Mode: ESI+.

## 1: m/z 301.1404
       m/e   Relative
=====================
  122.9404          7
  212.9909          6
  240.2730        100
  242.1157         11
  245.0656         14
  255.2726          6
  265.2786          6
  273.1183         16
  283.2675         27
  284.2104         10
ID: Ion formula C16H22NaO4+; adduct and structure open. Another ion of the same compound would help confirm this. Retention 23.9 min.

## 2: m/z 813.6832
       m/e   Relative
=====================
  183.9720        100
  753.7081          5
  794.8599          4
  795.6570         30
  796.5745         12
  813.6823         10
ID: Tentative composition C47H94N2O6P+. A better scan would help confirm this. Some main peaks are unassigned, so the spectrum may be mixed. Retention 23.9 min.

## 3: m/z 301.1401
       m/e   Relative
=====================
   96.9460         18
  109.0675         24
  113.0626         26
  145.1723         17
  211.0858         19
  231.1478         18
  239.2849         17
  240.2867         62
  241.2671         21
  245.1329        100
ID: Ion formula C16H22NaO4+; adduct and structure open. Another ion of the same compound would help confirm this. Retention 24.1 min.

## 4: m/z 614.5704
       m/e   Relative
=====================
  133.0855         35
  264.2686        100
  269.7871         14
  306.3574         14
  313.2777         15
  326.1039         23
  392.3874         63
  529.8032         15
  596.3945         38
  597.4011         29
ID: Ion formula C37H76NO5+; adduct and structure open. A better scan would help confirm this. Retention 24.2 min.

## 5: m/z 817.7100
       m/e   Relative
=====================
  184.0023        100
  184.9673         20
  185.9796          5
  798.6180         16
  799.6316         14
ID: Tentative composition C47H98N2O6P+. A better scan would help confirm this. Retention 24.2 min.

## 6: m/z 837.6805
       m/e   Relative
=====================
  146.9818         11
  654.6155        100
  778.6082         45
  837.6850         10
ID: Probably SM 42:1;O2, C47H95N2O6P, as [M+Na]+. Retention 24.4 min.
Assigned peaks: m/z 837.6850 C47H95N2NaO6P+ precursor; m/z 778.6082 C44H86NNaO6P+ loss of C3H9N; m/z 146.9818 C2H5NaO4P+

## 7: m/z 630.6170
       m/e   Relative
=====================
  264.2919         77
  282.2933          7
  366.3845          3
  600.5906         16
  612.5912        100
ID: Tentative composition C42H80NO2+. A better scan would help confirm this. Some main peaks are unassigned, so the spectrum may be mixed. Retention 24.4 min.

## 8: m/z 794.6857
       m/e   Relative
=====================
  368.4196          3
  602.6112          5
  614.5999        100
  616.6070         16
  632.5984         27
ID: C48H92NO7+; most likely C48H93NO8 as [M+H-H2O]+. No structure assigned. Class: Sphingolipids. A better scan would help confirm this. Retention 24.4 min.
Assigned peaks: m/z 632.5984 C41H78NO3+ loss of C7H14O4; m/z 614.5999 C42H78O2+•

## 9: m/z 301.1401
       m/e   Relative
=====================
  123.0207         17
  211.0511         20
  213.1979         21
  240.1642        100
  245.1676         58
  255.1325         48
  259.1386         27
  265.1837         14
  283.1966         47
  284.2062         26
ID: Ion formula C16H22NaO4+; adduct and structure open. Another ion of the same compound would help confirm this. Retention 24.5 min.

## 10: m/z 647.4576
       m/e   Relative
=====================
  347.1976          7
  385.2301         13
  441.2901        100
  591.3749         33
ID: Tentatively Irgafos 168, CC(C)(C)c1ccc(OP(Oc2ccc(C(C)(C)C)cc2C(C)(C)C)Oc2ccc(C(C)(C)C)cc2C(C)(C)C)c(C(C)(C)C)c1 (C42H63O3P, [M+H]+). A better scan would help confirm this. Retention 24.5 min.
Structure candidates for C42H63O3P [M+H]+, most likely first: Irgafos 168, CC(C)(C)c1ccc(OP(Oc2ccc(C(C)(C)C)cc2C(C)(C)C)Oc2ccc(C(C)(C)C)cc2C(C)(C)C)c(C(C)(C)C)c1: 0.70; something else: 0.30

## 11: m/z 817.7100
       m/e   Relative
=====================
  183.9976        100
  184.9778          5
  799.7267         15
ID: Tentative composition C47H98N2O6P+. A better scan would help confirm this. Some main peaks are unassigned, so the spectrum may be mixed. Retention 24.5 min.

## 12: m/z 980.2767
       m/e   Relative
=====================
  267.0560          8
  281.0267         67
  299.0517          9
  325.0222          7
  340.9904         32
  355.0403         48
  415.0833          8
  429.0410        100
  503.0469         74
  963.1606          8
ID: Likely siloxane background ion. A better scan would help confirm this. Retention 24.6 min.

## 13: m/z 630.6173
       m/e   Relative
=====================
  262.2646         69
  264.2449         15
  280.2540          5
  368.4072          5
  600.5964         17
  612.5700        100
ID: Ion formula C42H80NO2+; adduct and structure open. A better scan would help confirm this. Some main peaks are unassigned, so the spectrum may be mixed. Retention 24.6 min.

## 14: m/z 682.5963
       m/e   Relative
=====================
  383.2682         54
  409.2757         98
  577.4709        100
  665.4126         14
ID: Ion formula C41H80NO6+; adduct and structure open. A better scan would help confirm this. Some main peaks are unassigned, so the spectrum may be mixed. Retention 24.7 min.

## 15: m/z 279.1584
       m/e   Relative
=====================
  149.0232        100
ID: C16H23O4+; most likely C16H22O4 as [M+H]+. No structure assigned. Class: Benzene and substituted derivatives. Retention 24.7 min.
Structure candidates for C16H22O4 [M+H]+, most likely first: Dibutyl phthalate, CCCCOC(=O)c1ccccc1C(=O)OCCCC: 0.27; Diisobutyl phthalate, CC(C)COC(=O)c1ccccc1C(=O)OCC(C)C: 0.07; Octyl hydrogen phthalate, CCCCCCCCOC(=O)c1ccccc1C(=O)O: 0.06; something else: 0.60
Assigned peaks: m/z 149.0232 C8H5O3+ loss of C8H18O

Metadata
Acquired on: LTQ Velos ETD
Method: LC-MS/MS lipidomics, positive mode
Run type: pooled QC
Study: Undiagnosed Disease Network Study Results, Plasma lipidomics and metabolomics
